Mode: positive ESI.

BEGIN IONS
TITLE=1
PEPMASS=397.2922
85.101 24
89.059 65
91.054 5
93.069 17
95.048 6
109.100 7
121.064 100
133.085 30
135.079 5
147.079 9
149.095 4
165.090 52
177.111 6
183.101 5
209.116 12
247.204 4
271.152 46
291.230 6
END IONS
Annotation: [M+H]+ of C23H40O5; a weak lead is nonoxynol 4, CCCCCCCCCc1ccc(OCCOCCOCCOCCO)cc1 or something close to it. Retention 10.7 min.
Assigned peaks: 85.101 C6H13+; 91.054 C7H7+; 93.069 C7H9+; 95.048 C6H7O+; 109.100 C8H13+; 121.064 C8H9O+; 135.079 C9H11O+; 147.079 C10H11O+; 149.095 C10H13O+; 165.090 C10H13O2+; 183.101 C10H15O3+; 209.116 C12H17O3+; 247.204 C17H27O+; 271.152 C14H23O5+; 291.230 C19H31O2+
Possible structures for C23H40O5 [M+H]+ (probability): 0.25 CCCCCCC(C)(C)c1ccc(OCCOCCOCCOCCO)cc1; 0.19 nonoxynol 4, CCCCCCCCCc1ccc(OCCOCCOCCOCCO)cc1; 0.56 none of these

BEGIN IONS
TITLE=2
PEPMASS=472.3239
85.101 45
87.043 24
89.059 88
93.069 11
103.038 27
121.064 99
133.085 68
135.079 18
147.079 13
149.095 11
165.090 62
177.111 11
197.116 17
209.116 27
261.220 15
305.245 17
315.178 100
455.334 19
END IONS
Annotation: Ion formula probably C25H46NO7+. Retention 10.7 min.
Assigned peaks: 85.101 C6H13+; 87.043 C4H7O2+; 93.069 C7H9+; 103.038 C4H7O3+; 121.064 C8H9O+; 135.079 C9H11O+; 147.079 C10H11O+; 149.095 C10H13O+; 165.090 C10H13O2+; 197.116 C11H17O3+; 209.116 C12H17O3+; 261.220 C18H29O+; 305.245 C20H33O2+; 315.178 C16H27O6+
Possible structures for C25H42O7 [M+NH4]+ (probability): 0.10 CCCCCCCCCc1ccc(OCCOCCOCCOCCOCC(=O)O)cc1; 0.90 none of these

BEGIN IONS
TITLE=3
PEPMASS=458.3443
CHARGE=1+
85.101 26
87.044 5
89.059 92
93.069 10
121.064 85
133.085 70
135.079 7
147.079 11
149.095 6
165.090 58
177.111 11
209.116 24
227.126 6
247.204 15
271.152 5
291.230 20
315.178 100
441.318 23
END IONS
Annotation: [M+NH4]+ of C25H44O6; a weak lead is CCCCCCCCCc1ccc(OCCOCCOCCOCCOCCO)cc1 or something close to it. Likely class: Benzene and substituted derivatives. Retention 10.7 min.
Assigned peaks: 85.101 C6H13+; 87.044 C4H7O2+; 93.069 C7H9+; 121.064 C8H9O+; 135.079 C9H11O+; 147.079 C10H11O+; 149.095 C10H13O+; 165.090 C10H13O2+; 209.116 C12H17O3+; 227.126 C12H19O4+; 247.204 C17H27O+; 271.152 C14H23O5+; 315.178 C16H27O6+; 441.318 C25H45O6+ loss of NH3
Possible structures for C25H44O6 [M+NH4]+ (probability): 0.28 CCCCCCC(C)(C)c1ccc(OCCOCCOCCOCCOCCO)cc1; 0.14 CCCCCCCCCc1ccc(OCCOCCOCCOCCOCCO)cc1; 0.58 none of these

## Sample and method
Source given for the study: environmental samples
Instrument: Q Exactive
Preparation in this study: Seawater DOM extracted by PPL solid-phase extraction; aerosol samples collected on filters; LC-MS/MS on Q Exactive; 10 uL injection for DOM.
Run details: material: sea spray aerosol; bloom: 3; setting: BEAST 2018 mesocosm experiment
Study: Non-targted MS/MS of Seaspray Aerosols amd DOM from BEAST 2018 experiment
